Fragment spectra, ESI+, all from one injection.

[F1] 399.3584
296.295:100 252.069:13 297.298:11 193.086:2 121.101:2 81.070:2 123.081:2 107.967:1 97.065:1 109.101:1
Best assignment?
[M+H]+ of C23H46N2O3; probably pendecamaine, CCCCCCCCCCCCCCCC(=O)NCCC[N+](C)(C)CC(=O)[O-] or a near isomer. Likely class: Carboxylic acids and derivatives. (p = 0.80). Eluted at 337 s.
Assigned peaks: 296.295 C19H38NO+
Structure candidates for C23H46N2O3 [M+H]+, most likely first: pendecamaine, CCCCCCCCCCCCCCCC(=O)NCCC[N+](C)(C)CC(=O)[O-] 0.80; none of these 0.20

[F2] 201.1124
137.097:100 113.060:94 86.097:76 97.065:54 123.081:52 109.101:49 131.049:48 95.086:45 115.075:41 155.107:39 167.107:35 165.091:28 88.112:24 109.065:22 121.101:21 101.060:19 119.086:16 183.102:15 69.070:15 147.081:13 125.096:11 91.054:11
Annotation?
Precursor loses H2O to 183.102, 2 H2O to 165.091, CH2O2 to 155.107, CH2O2 + H2O to 137.097. Small ions: 155.107 C9H15O2+, 137.097 C9H13O+, 125.096 C8H13O+, 121.101 C9H13+, 115.075 C6H11O2+, 113.060 C6H9O2+, 109.101 C8H13+, 109.065 C7H9O+, 101.060 C5H9O2+, 97.065 C6H9O+, 95.086 C7H11+, 69.070 C5H9+. Eluted at 173 s.

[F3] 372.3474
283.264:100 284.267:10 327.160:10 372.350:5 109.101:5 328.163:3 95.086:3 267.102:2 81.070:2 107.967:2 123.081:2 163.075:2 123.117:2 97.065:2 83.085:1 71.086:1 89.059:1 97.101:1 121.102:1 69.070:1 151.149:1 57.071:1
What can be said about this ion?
[M]+ of C22H46NO3; probably 2-hexadecanoyloxyethyl-(2-hydroxyethyl)-dimethylazanium, CCCCCCCCCCCCCCCC(=O)OCC[N+](C)(C)CCO or a near isomer. (p = 0.80). Eluted at 357 s.
Assigned peaks: 372.350 C22H46NO3+ precursor; 283.264 C18H35O2+; 109.101 C8H13+
Structure candidates for C22H46NO3 [M]+, most likely first: 2-hexadecanoyloxyethyl-(2-hydroxyethyl)-dimethylazanium, CCCCCCCCCCCCCCCC(=O)OCC[N+](C)(C)CCO 0.80; none of these 0.20

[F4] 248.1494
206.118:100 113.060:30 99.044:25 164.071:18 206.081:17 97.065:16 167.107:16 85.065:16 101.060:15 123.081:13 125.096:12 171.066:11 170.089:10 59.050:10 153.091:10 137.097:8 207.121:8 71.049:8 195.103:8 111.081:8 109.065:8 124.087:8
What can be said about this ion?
C11H22NO5+; most likely C11H18O5 as [M+NH4]+. No structure assigned. (p = 0.84). Eluted at 162 s.
Assigned peaks: 195.103 C11H15O3+; 171.066 C8H11O4+; 167.107 C10H15O2+; 164.071 C9H10NO2+; 153.091 C9H13O2+; 137.097 C9H13O+; 125.096 C8H13O+; 113.060 C6H9O2+; 111.081 C7H11O+; 109.065 C7H9O+; 101.060 C5H9O2+; 99.044 C5H7O2+; 97.065 C6H9O+; 85.065 C5H9O+; 71.049 C4H7O+; 59.050 C3H7O+

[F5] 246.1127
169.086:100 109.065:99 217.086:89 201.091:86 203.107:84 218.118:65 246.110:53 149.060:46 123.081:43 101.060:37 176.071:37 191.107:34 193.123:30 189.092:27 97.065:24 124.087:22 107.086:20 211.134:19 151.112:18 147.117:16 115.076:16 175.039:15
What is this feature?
Precursor loses CO to 218.118, HNCO to 203.107, CH3NO to 201.091. Formula candidates: C14H16NO3+, score 0.88. Under C14H16NO3+: peaks explained: 218.118 C13H16NO2+, 217.086 C13H13O3+, 203.107 C13H15O2+, 201.091 C13H13O2+, 191.107 C12H15O2+, 189.092 C12H13O2+, 176.071 C10H10NO2+, 175.039 C10H7O3+, 169.086 C9H13O3+, 149.060 C9H9O2+, 147.117 C11H15+, 115.076 C6H11O2+, 109.065 C7H9O+, 107.086 C8H11+, 101.060 C5H9O2+, 97.065 C6H9O+. Eluted at 205 s.

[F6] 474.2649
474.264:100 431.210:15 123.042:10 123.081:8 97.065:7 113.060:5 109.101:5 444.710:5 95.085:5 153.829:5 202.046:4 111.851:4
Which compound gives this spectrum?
Small ions: 113.060 C6H9O2+, 109.101 C8H13+, 97.065 C6H9O+, 95.085 C7H11+. Eluted at 449 s.

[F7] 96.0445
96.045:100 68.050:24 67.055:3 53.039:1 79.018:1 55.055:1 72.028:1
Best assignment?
C5H6NO+; most likely C5H5NO as [M+H]+. No structure assigned. (p = 0.81). Eluted at 120 s.
Assigned peaks: 96.045 C5H6NO+ precursor; 68.050 C4H6N+; 53.039 C4H5+
Structure candidates for C5H5NO [M+H]+, most likely first: 3-methylidene-1H-pyrrol-2-one, C=C1C=CNC1=O 0.12; none of these 0.88

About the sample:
Sample origin: Homo sapiens
MS platform: Q Exactive
Method: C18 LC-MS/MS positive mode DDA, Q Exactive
Material: tooth crown (enamel and dentin)
Treatment: peroxymonosulfate bleaching
Project: phase 3 300 human teeth samples
